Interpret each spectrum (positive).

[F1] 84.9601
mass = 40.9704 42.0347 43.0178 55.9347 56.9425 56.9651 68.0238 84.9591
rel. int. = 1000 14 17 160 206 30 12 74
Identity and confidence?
Likely inorganic or metal-containing ion. Estimated probability 0.80.

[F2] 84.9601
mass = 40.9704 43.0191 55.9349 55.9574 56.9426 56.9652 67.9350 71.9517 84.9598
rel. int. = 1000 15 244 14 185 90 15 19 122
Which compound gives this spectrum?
Likely inorganic or metal-containing ion. Estimated probability 0.80.

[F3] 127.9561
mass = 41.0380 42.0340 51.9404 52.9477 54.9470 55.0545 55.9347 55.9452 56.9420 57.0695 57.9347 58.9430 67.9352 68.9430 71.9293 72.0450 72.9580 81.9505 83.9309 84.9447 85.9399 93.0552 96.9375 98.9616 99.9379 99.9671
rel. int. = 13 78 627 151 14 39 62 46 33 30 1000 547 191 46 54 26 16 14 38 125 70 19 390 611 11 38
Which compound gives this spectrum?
Likely inorganic or metal-containing ion. Estimated probability 0.80.

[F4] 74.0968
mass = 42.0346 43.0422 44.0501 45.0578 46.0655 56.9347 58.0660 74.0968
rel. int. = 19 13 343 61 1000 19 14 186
annotation = - - [C2H6N+ (loss of C2H6)] - [C2H8N+ (loss of C2H4)] - - [C4H12N+ precursor]
Identity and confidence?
The ion is C4H12N+. May be an in-source fragment. Estimated probability 0.98.

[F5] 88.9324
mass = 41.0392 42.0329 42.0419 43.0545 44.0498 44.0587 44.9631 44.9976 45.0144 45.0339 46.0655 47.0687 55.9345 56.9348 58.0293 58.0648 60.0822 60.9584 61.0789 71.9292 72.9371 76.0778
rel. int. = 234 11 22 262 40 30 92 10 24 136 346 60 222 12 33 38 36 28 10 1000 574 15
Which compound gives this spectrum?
Reads as iron adduct ion (FeHO2+). Estimated probability 0.97.

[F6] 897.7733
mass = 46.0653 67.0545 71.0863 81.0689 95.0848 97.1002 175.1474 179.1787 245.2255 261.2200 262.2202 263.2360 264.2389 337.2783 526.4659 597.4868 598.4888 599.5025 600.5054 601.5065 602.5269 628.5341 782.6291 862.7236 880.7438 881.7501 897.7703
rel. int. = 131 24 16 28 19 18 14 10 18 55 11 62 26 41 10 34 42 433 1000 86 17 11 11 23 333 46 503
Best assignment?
Precursor loses NH3 to 880.7438. Low-mass fragments fit 46.0653 C2H8N+.

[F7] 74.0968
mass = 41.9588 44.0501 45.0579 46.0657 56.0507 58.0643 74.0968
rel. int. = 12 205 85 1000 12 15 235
annotation = - [C2H6N+ (loss of C2H6)] - [C2H8N+ (loss of C2H4)] - - [C4H12N+ precursor]
Best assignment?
The ion is C4H12N+. Likely class: Organonitrogen compounds. May be an in-source fragment. Estimated probability 1.00.

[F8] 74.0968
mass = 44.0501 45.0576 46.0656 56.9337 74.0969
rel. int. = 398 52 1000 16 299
annotation = [C2H6N+ (loss of C2H6)] - [C2H8N+ (loss of C2H4)] - [C4H12N+ precursor]
Which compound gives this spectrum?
The ion is C4H12N+. May be an in-source fragment. Estimated probability 0.98.

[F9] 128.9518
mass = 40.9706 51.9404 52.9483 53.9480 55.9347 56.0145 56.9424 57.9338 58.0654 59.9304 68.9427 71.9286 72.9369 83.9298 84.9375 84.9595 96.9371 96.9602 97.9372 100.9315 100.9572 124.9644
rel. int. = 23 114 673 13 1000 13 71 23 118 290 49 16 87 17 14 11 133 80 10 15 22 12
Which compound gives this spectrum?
Likely inorganic or metal-containing ion. Estimated probability 0.80.

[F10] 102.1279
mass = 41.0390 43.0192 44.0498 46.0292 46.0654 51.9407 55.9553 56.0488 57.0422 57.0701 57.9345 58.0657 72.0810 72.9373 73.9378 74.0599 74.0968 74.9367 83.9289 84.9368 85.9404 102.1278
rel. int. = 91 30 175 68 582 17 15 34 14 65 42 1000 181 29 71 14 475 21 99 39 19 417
annotation = [C3H5+ (loss of C3H11N)] - [C2H6N+ (loss of C4H10)] - [C2H8N+ (loss of C4H8)] - - - - [C4H9+ (loss of C2H7N)] - [C3H8N+ (loss of C3H8)] [C4H10N+ (loss of C2H6)] - - - [C4H12N+ (loss of C2H4)] - - - - [C6H16N+ precursor]
Best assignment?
Likely Triethylamine, CCN(CC)CC (C6H15N, [M+H]+). Likely class: Organonitrogen compounds. Estimated probability 0.80.
Ranked candidates for C6H15N [M+H]+: 0.80 Triethylamine, CCN(CC)CC; 0.20 none of these

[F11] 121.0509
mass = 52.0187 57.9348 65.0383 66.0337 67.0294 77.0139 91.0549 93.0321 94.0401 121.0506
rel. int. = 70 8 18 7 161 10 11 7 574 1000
annotation = [C3H2N+ (loss of C2H3N3)] - - - [C3H3N2+ (loss of C2H2N2)] - - - [C4H4N3+ (loss of HCN)] [C5H5N4+ precursor]
Best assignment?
Likely Purine, c1ncc2nc[nH]c2n1 (C5H4N4, [M+H]+). Estimated probability 0.85.
Ranked candidates for C5H4N4 [M+H]+: 0.85 Purine, c1ncc2nc[nH]c2n1; 0.15 none of these

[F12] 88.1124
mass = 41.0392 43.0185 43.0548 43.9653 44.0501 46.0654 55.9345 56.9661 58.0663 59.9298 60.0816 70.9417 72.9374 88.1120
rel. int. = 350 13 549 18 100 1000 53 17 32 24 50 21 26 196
annotation = [C3H5+ (loss of C2H9N)] - [C3H7+ (loss of C2H7N)] - [C2H6N+ (loss of C3H8)] [C2H8N+ (loss of C3H6)] - - - - [C3H10N+ (loss of C2H4)] - - [C5H14N+ precursor]
Best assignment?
Ion C5H14N+, likely [M+H]+ of C5H13N; structure open. Estimated probability 0.89.
Ranked candidates for C5H13N [M+H]+: 0.16 N-ethylpropan-1-amine, CCCNCC; 0.08 N,N-dimethylpropan-1-amine, CCCN(C)C; 0.04 N-ethylpropan-2-amine, CCNC(C)C; 0.03 methanidyl-methyl-propan-2-ylazanium, [CH2-][NH+](C)C(C)C; 0.69 none of these

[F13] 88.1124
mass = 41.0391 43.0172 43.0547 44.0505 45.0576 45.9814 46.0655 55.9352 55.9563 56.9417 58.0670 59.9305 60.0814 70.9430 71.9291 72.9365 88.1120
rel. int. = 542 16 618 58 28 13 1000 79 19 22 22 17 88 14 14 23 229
annotation = [C3H5+ (loss of C2H9N)] - [C3H7+ (loss of C2H7N)] - - - [C2H8N+ (loss of C3H6)] - - - - - [C3H10N+ (loss of C2H4)] - - - [C5H14N+ precursor]
Identity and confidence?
Ion C5H14N+, likely [M+H]+ of C5H13N; structure open. Estimated probability 0.89.
Ranked candidates for C5H13N [M+H]+: 0.16 N-ethylpropan-1-amine, CCCNCC; 0.08 N,N-dimethylpropan-1-amine, CCCN(C)C; 0.04 N-ethylpropan-2-amine, CCNC(C)C; 0.03 methanidyl-methyl-propan-2-ylazanium, [CH2-][NH+](C)C(C)C; 0.69 none of these

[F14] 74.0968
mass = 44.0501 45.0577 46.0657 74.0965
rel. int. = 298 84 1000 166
annotation = [C2H6N+ (loss of C2H6)] - [C2H8N+ (loss of C2H4)] [C4H12N+ precursor]
What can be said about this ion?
The ion is C4H12N+. Likely class: Organonitrogen compounds. This scan alone may not settle the call. Estimated probability 0.98.

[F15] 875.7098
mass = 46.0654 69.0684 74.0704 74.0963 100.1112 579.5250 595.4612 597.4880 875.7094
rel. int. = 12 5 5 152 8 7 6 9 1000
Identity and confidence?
The ion is C55H96NaO6+. Another ion of the same compound would help confirm this.

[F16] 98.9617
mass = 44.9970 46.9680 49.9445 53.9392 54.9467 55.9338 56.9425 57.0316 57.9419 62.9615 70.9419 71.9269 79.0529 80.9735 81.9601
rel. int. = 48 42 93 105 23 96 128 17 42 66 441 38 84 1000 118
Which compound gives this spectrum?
Likely inorganic or metal-containing ion. Estimated probability 0.80.

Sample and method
Organism or sample type: Homo sapiens
Acquired on: 6545 Q-TOF LC/MS
Dose: 20 uL injection
Dataset: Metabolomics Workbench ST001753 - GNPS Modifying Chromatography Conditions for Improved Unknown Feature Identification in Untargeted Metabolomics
